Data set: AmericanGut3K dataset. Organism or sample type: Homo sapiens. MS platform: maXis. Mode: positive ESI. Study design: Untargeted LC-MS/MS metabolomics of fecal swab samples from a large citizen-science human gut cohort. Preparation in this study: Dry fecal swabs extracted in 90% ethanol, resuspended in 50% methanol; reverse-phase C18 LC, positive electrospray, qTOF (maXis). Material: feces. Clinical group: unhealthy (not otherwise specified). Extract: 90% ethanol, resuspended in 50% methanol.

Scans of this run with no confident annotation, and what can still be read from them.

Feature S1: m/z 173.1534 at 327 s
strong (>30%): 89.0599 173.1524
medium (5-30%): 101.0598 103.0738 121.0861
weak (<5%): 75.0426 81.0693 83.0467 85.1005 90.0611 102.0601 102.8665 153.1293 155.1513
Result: Likely formula C10H20O2 ([M+H]+, ion C10H21O2+). This scan alone may not settle the call.
Fragment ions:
  81.0693 C6H9+
  85.1005 C6H13+
  101.0598 C5H9O2+
  173.1524 precursor
Candidates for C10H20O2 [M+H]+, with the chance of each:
  Capric acid, CCCCCCCCCC(=O)O, p=0.27
  Methyl nonanoate, CCCCCCCCC(=O)OC, p=0.14
  not listed, p=0.59

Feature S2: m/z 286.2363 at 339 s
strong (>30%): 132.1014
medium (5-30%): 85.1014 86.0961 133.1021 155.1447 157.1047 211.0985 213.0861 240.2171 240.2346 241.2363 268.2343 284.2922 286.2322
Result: Likely formula C16H31NO3 ([M+H]+, ion C16H32NO3+).
Fragment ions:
  85.1014 C6H13+
  86.0961 C5H12N+
  132.1014 C6H14NO2+
Candidates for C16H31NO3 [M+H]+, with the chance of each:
  Leu-C10:0, CCCCCCCCCC(=O)NC(CC(C)C)C(=O)O, p=0.18
  2-(decanoylamino)hexanoic acid, CCCCCCCCCC(=O)NC(CCCC)C(=O)O, p=0.09
  not listed, p=0.73

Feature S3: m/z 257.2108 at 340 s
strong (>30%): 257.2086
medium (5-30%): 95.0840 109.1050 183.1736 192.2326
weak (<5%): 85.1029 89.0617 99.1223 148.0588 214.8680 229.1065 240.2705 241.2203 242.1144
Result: Likely formula C15H28O3 ([M+H]+, ion C15H29O3+).

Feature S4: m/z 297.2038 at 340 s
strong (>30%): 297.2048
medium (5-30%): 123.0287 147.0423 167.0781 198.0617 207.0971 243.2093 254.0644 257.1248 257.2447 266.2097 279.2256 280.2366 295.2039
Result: Composition C15H30NaO4+; not identified further. This ion alone may not settle the call.

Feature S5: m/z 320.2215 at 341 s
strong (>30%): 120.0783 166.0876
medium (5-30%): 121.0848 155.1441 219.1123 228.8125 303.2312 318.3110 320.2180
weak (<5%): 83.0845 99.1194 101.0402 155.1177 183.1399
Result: Composition C19H30NO3+; not identified further. This scan alone may not settle the call.

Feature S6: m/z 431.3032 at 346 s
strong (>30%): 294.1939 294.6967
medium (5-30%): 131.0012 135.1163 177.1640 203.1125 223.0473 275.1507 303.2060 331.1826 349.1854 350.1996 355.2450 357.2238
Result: Small ions: 135.1163 C10H15+.

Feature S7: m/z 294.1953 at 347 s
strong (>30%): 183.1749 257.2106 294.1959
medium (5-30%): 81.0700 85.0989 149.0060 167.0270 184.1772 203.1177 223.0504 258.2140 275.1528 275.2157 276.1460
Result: Small ions: 81.0700 C6H9+.

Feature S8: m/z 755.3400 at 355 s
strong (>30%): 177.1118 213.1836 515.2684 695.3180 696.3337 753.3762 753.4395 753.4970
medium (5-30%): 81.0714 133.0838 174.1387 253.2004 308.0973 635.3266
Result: Precursor loses C2H4O2 to 695.3180.

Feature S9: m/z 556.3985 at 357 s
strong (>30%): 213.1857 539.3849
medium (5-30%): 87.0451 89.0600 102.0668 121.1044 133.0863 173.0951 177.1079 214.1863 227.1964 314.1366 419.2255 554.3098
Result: Small ions: 133.0863 C6H13O3+, 89.0600 C4H9O2+. Possible markers: 133.0863 (polyethylene glycol unit), 89.0600 (polyethylene glycol unit).

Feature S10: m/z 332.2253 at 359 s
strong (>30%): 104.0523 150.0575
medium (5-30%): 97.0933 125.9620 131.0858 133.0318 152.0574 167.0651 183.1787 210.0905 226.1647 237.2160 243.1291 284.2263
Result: [M+H]+ of C17H33NO3S; probably Met-C12:0, CCCCCCCCCCCC(=O)NC(CCSC)C(=O)O or a near isomer.
Fragment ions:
  104.0523 C4H10NS+
  131.0858 C10H11+
  133.0318 C5H9O2S+
  150.0575 C5H12NO2S+
Candidates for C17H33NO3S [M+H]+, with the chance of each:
  Met-C12:0, CCCCCCCCCCCC(=O)NC(CCSC)C(=O)O, p=0.72
  not listed, p=0.28

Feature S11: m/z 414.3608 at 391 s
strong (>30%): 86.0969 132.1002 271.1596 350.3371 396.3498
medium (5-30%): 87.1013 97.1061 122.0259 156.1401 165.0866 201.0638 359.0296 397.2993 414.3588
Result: Precursor loses H2O to 396.3498. Small ions: 86.0969 C5H12N+. Possible markers: 86.0969 (leucine or isoleucine immonium).

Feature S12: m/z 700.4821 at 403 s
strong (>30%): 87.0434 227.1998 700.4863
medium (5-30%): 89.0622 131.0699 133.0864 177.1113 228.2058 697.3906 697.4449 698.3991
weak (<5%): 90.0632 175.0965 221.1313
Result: Tentatively CCCCCCCCCCCC(=O)OCCOCCOCCOCCOCCOCCOCCOCCOCCOCCOC(C)=O or a related isomer (C34H66O13, [M+NH4]+). This scan alone may not settle the call.
Fragment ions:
  87.0434 C4H7O2+
  131.0699 C6H11O3+
  133.0864 C6H13O3+
  175.0965 C8H15O4+
  221.1313 C17H17+
  227.1998 C14H27O2+
  700.4863 precursor
Candidates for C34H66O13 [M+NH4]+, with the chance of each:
  CCCCCCCCCCCC(=O)OCCOCCOCCOCCOCCOCCOCCOCCOCCOCCOC(C)=O, p=0.69
  CCCCCCCCCCCC(=O)OCCOCCOCCOCCOCCOCCOCCOCCOCCOCCC(=O)OC, p=0.03
  not listed, p=0.28

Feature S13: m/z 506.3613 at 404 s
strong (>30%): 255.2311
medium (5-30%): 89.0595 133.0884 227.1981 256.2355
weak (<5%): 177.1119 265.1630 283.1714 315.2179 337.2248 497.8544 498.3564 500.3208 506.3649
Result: Ion formula probably C26H53NO6P+. This ion alone may not settle the call.
Fragment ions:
  255.2311 C16H31O2+
  506.3649 precursor

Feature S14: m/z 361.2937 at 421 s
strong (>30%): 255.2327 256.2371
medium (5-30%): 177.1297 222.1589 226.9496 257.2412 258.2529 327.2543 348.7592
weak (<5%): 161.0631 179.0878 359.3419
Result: Likely formula C20H40O5 ([M+H]+, ion C20H41O5+).
Fragment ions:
  255.2327 C16H31O2+
  327.2543 C19H35O4+
Candidates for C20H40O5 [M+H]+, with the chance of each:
  2-[2-(2-hydroxyethoxy)ethoxy]ethyl tetradecanoate, CCCCCCCCCCCCCC(=O)OCCOCCOCCO, p=0.46
  not listed, p=0.54

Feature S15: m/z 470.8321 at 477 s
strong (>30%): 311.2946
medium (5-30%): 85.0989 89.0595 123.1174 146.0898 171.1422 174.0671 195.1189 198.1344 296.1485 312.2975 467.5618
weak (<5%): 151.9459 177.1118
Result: Small ions: 123.1174 C9H15+, 89.0595 C4H9O2+.
